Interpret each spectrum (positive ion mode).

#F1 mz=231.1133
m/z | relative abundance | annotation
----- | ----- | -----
69.034 | 1532 | C4H5O+ loss of C9H10N2O
85.029 | 960 | C4H5O2+ loss of C9H10N2
97.029 | 3484 | C5H5O2+ loss of C8H10N2
105.071 | 1749 | C8H9+ loss of C5H6N2O2
106.074 | 2214 | 
127.040 | 925 | 
130.066 | 2328 | C9H8N+ indolylmethyl (quinolinium)
146.060 | 1624 | C9H8NO+ loss of C4H7NO
158.097 | 10000 | C11H12N+ loss of C2H3NO2
159.101 | 1758 | 
168.081 | 1991 | C12H10N+ loss of CH5NO2
188.071 | 3069 | C11H10NO2+ loss of C2H5N
214.087 | 2754 | C13H12NO2+ loss of NH3
231.115 | 2330 | precursor
Result: Likely Tetrahydroharman-3-carboxylic acid, CC1NC(C(=O)O)Cc2c1[nH]c1ccccc21 (C13H14N2O2, [M+H]+). Eluted at 7.1 min.
Chance of each structure for C13H14N2O2 [M+H]+: Tetrahydroharman-3-carboxylic acid, CC1NC(C(=O)O)Cc2c1[nH]c1ccccc21: 70%; other: 30%

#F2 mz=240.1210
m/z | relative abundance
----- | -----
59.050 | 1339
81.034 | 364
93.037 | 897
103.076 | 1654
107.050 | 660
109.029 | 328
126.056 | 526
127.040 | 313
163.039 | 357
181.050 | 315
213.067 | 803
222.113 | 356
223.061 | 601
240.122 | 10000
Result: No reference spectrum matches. No confident formula. Small ions: 103.076 C5H11O2+. Eluted at 7.1 min.

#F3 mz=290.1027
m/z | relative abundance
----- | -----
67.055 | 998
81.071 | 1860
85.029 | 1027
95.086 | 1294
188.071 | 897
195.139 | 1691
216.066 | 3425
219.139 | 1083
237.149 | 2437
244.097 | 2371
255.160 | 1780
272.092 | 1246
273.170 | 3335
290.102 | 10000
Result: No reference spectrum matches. No confident formula. Neutral losses: H2O to 272.092, CH2O2 to 244.097. Small ions: 95.086 C7H11+, 85.029 C4H5O2+, 81.071 C6H9+. Eluted at 7.1 min.

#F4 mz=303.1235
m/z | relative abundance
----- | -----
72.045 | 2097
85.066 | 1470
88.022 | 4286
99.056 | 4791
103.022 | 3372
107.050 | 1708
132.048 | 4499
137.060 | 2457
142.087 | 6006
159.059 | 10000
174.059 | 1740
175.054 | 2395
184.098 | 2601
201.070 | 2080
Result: Composition C17H19O5+; not identified further. A better scan would help confirm this. Much of the strong signal is not assigned to this ion. Eluted at 7.1 min.

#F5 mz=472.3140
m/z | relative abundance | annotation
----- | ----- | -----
86.061 | 3547 | C4H8NO+
86.097 | 4732 | C5H12N+
87.045 | 4192 | C4H7O2+
91.055 | 3455 | C7H7+
97.029 | 2715 | C5H5O2+
98.061 | 7307 | C5H8NO+
176.071 | 2349 | C10H10NO2+
182.082 | 2900 | C9H12NO3+
194.082 | 6822 | C10H12NO3+
212.092 | 2676 | C10H14NO4+
230.103 | 3589 | C10H16NO5+
436.162 | 3330 | 
454.172 | 10000 | 
455.175 | 5672 | 
Result: C22H42N5O6+; most likely C22H41N5O6 as [M+H]+. No structure assigned. A better scan would help confirm this. Eluted at 7.1 min.

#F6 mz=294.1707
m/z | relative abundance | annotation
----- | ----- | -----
87.045 | 3665 | C4H7O2+
91.055 | 4114 | C7H7+
120.081 | 5581 | C8H10N+ loss of C8H14O4
150.056 | 2374 | C8H8NO2+ loss of C8H16O2
165.101 | 4236 | 
166.085 | 6968 | 
190.123 | 3884 | C12H16NO+ loss of C4H8O3
208.135 | 2123 | C12H18NO2+ loss of C4H6O2
211.106 | 5337 | 
217.102 | 2213 | 
245.098 | 2048 | 
277.122 | 3755 | 
277.155 | 2192 | 
294.173 | 10000 | precursor
Result: Ion formula probably C16H24NO4+. Eluted at 7.1 min.

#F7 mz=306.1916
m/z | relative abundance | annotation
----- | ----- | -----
69.034 | 2334 | C4H5O+
71.050 | 1117 | C4H7O+
71.086 | 1179 | C5H11+
81.034 | 1127 | C5H5O+
84.082 | 2603 | C5H10N+
99.045 | 1356 | C5H7O2+
105.070 | 1245 | C8H9+
127.039 | 968 | C6H7O3+ loss of C8H21NO3
130.087 | 1042 | C6H12NO2+ loss of C8H16O4
149.024 | 1339 | C8H5O3+ loss of C6H23NO3
177.055 | 1033 | 
191.082 | 10000 | 
219.175 | 2069 | 
288.182 | 989 | C14H26NO5+ loss of H2O
Result: C14H28NO6+; most likely C14H27NO6 as [M+H]+. No structure assigned. A better scan would help confirm this. Eluted at 7.1 min.

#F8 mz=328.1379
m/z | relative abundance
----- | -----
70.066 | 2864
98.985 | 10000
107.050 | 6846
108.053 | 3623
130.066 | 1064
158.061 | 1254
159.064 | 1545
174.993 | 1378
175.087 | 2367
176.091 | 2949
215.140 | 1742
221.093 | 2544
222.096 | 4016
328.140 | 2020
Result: Ion formula probably C18H19N2O4+. What was isolated is the M+1 isotope of that ion. Eluted at 7.1 min.

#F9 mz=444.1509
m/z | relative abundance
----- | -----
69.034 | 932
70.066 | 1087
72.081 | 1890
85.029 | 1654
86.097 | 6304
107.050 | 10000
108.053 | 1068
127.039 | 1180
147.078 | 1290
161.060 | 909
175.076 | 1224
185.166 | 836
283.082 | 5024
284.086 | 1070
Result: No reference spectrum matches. No confident formula. Small ions: 147.078 C5H11N2O3+, 127.039 C6H7O3+, 107.050 C7H7O+, 86.097 C5H12N+, 85.029 C4H5O2+, 72.081 C4H10N+, 70.066 C4H8N+, 69.034 C4H5O+. Eluted at 7.1 min.

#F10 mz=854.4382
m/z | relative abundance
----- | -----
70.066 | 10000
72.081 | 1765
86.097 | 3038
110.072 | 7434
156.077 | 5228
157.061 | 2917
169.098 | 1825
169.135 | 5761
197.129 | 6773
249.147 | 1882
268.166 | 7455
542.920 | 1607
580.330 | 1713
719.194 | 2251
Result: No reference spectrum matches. No confident formula. Small ions: 169.135 C9H17N2O+, 169.098 C8H13N2O2+, 157.061 C6H9N2O3+, 156.077 C6H10N3O2+, 110.072 C5H8N3+, 86.097 C5H12N+, 72.081 C4H10N+, 70.066 C4H8N+. Eluted at 7.1 min.

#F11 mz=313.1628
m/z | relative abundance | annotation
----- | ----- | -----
70.066 | 52 | 
72.082 | 94 | 
81.034 | 96 | C5H5O+
89.060 | 100 | C4H9O2+
107.050 | 1184 | C7H7O+
110.061 | 55 | 
121.065 | 55 | C8H9O+ loss of C6H17NaO5
151.039 | 52 | C8H7O3+ loss of C6H19NaO3
152.144 | 213 | 
163.040 | 308 | 
224.166 | 111 | 
297.097 | 53 | 
313.163 | 10000 | precursor
Result: C14H26NaO6+; most likely C14H26O6 as [M+Na]+. No structure assigned. Another ion of the same compound would help confirm this. Eluted at 7.1 min.

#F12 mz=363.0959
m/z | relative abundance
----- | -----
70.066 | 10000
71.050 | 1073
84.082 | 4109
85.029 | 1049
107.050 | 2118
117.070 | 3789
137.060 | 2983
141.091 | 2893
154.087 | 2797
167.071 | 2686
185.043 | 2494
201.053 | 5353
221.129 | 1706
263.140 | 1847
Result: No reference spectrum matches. No confident formula. Small ions: 154.087 C8H12NO2+, 141.091 C8H13O2+, 117.070 C9H9+, 107.050 C7H7O+, 85.029 C4H5O2+, 84.082 C5H10N+, 71.050 C4H7O+. Eluted at 7.1 min.

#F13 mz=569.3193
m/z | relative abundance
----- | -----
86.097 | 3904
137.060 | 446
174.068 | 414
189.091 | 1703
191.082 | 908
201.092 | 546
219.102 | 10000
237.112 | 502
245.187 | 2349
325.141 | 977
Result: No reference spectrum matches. Ranked ion formulas (unconfirmed): C27H45N4O9+ 0.17. Small ions: 86.097 C5H12N+. Eluted at 7.1 min.

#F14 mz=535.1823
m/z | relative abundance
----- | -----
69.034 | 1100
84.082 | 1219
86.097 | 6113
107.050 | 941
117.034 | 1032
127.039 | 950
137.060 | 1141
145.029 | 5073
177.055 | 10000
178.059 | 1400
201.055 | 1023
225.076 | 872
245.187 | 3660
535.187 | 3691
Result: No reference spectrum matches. No confident formula. Small ions: 127.039 C6H7O3+, 107.050 C7H7O+, 86.097 C5H12N+, 84.082 C5H10N+, 69.034 C4H5O+. Eluted at 7.1 min.

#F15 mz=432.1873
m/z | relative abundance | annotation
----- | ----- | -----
69.034 | 2148 | C4H5O+
72.082 | 2620 | 
85.029 | 3735 | C4H5O2+
89.061 | 2163 | C4H9O2+
97.029 | 2234 | C5H5O2+
107.050 | 1838 | C7H7O+
127.040 | 3015 | C6H7O3+
165.070 | 2279 | C13H9+
183.081 | 5249 | C13H11O+
193.066 | 2246 | C14H9O+
211.076 | 5215 | C14H11O2+
239.071 | 10000 | 
270.171 | 3286 | C14H24NO4+ loss of C5H6O6
271.097 | 4419 | C16H15O4+ loss of C3H15NO6
Result: Composition C19H30NO10+; not identified further. A better scan would help confirm this. Eluted at 7.1 min.

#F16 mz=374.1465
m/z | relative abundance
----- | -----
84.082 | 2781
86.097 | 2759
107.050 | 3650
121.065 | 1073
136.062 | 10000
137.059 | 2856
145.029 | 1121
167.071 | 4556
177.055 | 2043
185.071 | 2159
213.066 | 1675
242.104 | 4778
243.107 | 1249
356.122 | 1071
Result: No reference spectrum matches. Ranked ion formulas (unconfirmed): C17H20N5O5+ 0.48. Neutral losses: C5H8O4 to 242.104. Small ions: 136.062 C5H6N5+, 107.050 C7H7O+, 86.097 C5H12N+, 84.082 C5H10N+. Eluted at 7.1 min.

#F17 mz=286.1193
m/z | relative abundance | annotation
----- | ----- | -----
70.066 | 1793 | C4H8N+
103.055 | 2202 | C8H7+ loss of C7H9N3O3
107.050 | 4883 | C7H7O+ loss of C8H9N3O2
110.072 | 7124 | C5H8N3+ loss of C10H8O3
131.050 | 10000 | C9H7O+ loss of C6H9N3O2
132.053 | 1746 | 
156.077 | 2146 | C6H10N3O2+ loss of C9H6O
163.076 | 3792 | C10H11O2+ loss of C5H5N3O
167.071 | 8135 | C9H11O3+ loss of C6H5N3
195.103 | 2573 | 
209.108 | 2025 | C14H13N2+ loss of CH3NO3
213.113 | 4910 | 
269.129 | 8872 | 
286.120 | 3687 | precursor
Result: C15H16N3O3+; most likely C15H15N3O3 as [M+H]+. No structure assigned. Eluted at 7.2 min.

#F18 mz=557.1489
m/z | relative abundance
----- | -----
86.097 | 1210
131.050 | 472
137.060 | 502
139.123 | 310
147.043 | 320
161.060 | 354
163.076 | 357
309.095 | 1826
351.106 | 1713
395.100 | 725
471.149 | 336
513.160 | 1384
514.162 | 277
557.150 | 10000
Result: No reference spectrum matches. No confident formula. Neutral losses: CO2 to 513.160, C3H2O3 to 471.149. Small ions: 139.123 C8H15N2+, 137.060 C8H9O2+, 86.097 C5H12N+. Eluted at 7.2 min.

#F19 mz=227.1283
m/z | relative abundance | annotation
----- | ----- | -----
73.029 | 1752 | C3H5O2+ loss of C9H14O2
97.066 | 1598 | C6H9O+ loss of C6H10O3
100.113 | 10000 | 
107.050 | 1578 | C7H7O+ loss of C5H12O3
111.045 | 1520 | C6H7O2+ loss of C6H12O2
123.045 | 1559 | C7H7O2+ loss of C5H12O2
125.097 | 1525 | C8H13O+ loss of C4H6O3
140.047 | 2152 | C7H8O3+•
155.071 | 2761 | C8H11O3+ loss of C4H8O
167.071 | 1542 | C9H11O3+ loss of C3H8O
181.050 | 3711 | 
195.066 | 1891 | 
209.080 | 3269 | 
209.167 | 1925 | 
Result: C12H19O4+; most likely C12H18O4 as [M+H]+. No structure assigned. Eluted at 7.2 min.

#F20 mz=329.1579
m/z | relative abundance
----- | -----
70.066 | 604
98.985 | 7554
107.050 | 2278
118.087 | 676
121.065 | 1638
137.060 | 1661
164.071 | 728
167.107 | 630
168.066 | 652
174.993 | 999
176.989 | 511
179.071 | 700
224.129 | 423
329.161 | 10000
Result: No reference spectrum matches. Ranked ion formulas (unconfirmed): C14H26NaO7+ 0.16. Small ions: 168.066 C8H10NO3+, 121.065 C8H9O+, 118.087 C5H12NO2+, 107.050 C7H7O+. Eluted at 7.2 min.

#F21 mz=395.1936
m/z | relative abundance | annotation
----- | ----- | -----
70.066 | 4204 | C4H8N+
72.082 | 575 | C4H10N+
74.072 | 1175 | 
91.055 | 785 | C7H7+
98.097 | 468 | C6H12N+
113.097 | 962 | C7H13O+
115.087 | 1532 | C5H11N2O+
116.071 | 2197 | C5H10NO2+
117.070 | 629 | C9H9+
144.114 | 760 | C6H14N3O+
158.093 | 468 | C6H12N3O2+
171.045 | 452 | C11H7O2+
189.135 | 4421 | C7H17N4O2+
395.194 | 10000 | precursor
Result: C18H27N4O6+; most likely C18H26N4O6 as [M+H]+. No structure assigned. Eluted at 7.2 min.

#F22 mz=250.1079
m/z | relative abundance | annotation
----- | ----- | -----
91.055 | 770 | C7H7+ loss of C6H9NO4
93.071 | 891 | C7H9+ loss of C6H7NO4
98.061 | 1274 | C5H8NO+ loss of C8H8O3
98.985 | 5801 | 
116.071 | 3513 | C5H10NO2+ loss of C8H6O2
121.065 | 10000 | C8H9O+ loss of C5H7NO3
122.069 | 1022 | 
173.072 | 954 | 
206.084 | 904 | 
207.092 | 1241 | 
215.082 | 1321 | 
232.097 | 1829 | 
233.094 | 1467 | 
250.107 | 1091 | precursor
Result: Ion formula probably C13H16NO4+. Another ion of the same compound would help confirm this. Eluted at 7.2 min.

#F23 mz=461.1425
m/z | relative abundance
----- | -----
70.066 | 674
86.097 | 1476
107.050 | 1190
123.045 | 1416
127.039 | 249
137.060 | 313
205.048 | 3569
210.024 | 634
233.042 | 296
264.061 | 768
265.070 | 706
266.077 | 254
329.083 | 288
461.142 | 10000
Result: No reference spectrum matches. No confident formula. Small ions: 127.039 C6H7O3+, 123.045 C7H7O2+, 107.050 C7H7O+, 86.097 C5H12N+, 70.066 C4H8N+. Eluted at 7.2 min.

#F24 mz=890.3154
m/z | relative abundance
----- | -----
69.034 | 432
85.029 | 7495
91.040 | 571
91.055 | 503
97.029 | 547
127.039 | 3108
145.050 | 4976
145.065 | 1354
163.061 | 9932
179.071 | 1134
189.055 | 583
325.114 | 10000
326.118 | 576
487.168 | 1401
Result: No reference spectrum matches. No confident formula. Small ions: 145.050 C6H9O4+, 127.039 C6H7O3+, 97.029 C5H5O2+, 91.055 C7H7+, 91.040 C3H7O3+, 85.029 C4H5O2+. Eluted at 7.2 min.

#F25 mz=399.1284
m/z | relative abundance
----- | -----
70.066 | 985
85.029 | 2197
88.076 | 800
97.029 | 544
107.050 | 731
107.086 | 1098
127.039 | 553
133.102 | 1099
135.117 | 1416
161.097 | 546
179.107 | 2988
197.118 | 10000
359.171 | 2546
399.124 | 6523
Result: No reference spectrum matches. Ranked ion formulas (unconfirmed): C12H24N4O9P+ 0.09. Small ions: 161.097 C11H13O+, 135.117 C10H15+, 133.102 C10H13+, 127.039 C6H7O3+, 107.086 C8H11+, 107.050 C7H7O+, 97.029 C5H5O2+, 88.076 C4H10NO+, 85.029 C4H5O2+. Eluted at 7.2 min.

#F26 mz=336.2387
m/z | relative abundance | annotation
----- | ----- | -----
70.066 | 4980 | 
84.081 | 2275 | 
107.050 | 8257 | C7H7O+
108.053 | 2783 | 
119.086 | 2593 | C9H11+
137.060 | 1992 | C8H9O2+ loss of C8H25NO4
147.081 | 2440 | C10H11O+ loss of C6H23NO5
162.067 | 2291 | C10H10O2+•
219.139 | 2620 | C14H19O2+ loss of C2H15NO4
237.151 | 4058 | C14H21O3+ loss of C2H13NO3
255.160 | 2910 | C14H23O4+ loss of C2H11NO2
273.171 | 10000 | C14H25O5+ loss of C2H9NO
291.181 | 3989 | C14H27O6+ loss of C2H7N
319.130 | 7090 | 
Result: Ion formula probably C16H34NO6+. Eluted at 7.2 min.

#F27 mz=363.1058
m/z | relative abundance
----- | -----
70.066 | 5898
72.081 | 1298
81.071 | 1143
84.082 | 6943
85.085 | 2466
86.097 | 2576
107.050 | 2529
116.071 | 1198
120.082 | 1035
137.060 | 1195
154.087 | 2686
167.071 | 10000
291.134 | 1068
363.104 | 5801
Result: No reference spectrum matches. No confident formula. Small ions: 137.060 C8H9O2+, 120.082 C8H10N+, 116.071 C5H10NO2+, 107.050 C7H7O+, 86.097 C5H12N+, 84.082 C5H10N+, 81.071 C6H9+, 72.081 C4H10N+, 70.066 C4H8N+. Eluted at 7.2 min.

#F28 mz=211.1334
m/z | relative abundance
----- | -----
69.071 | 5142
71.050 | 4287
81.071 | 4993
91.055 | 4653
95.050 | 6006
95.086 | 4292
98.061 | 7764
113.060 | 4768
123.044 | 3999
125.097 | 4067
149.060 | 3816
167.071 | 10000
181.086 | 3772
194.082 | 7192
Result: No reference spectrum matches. No confident formula. Small ions: 125.097 C8H13O+, 123.044 C7H7O2+, 113.060 C6H9O2+, 95.086 C7H11+, 95.050 C6H7O+, 91.055 C7H7+, 81.071 C6H9+. Eluted at 7.2 min.

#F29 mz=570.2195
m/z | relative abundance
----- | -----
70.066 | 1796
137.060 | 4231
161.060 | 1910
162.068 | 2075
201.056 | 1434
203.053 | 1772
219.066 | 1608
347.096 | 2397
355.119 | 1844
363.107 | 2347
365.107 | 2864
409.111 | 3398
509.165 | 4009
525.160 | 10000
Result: Composition C26H36NO13+; not identified further. A better scan would help confirm this. Eluted at 7.2 min.

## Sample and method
Sample origin: Cyrtopodium glutiniferum
Mass spectrometer: Q Exactive Plus
Study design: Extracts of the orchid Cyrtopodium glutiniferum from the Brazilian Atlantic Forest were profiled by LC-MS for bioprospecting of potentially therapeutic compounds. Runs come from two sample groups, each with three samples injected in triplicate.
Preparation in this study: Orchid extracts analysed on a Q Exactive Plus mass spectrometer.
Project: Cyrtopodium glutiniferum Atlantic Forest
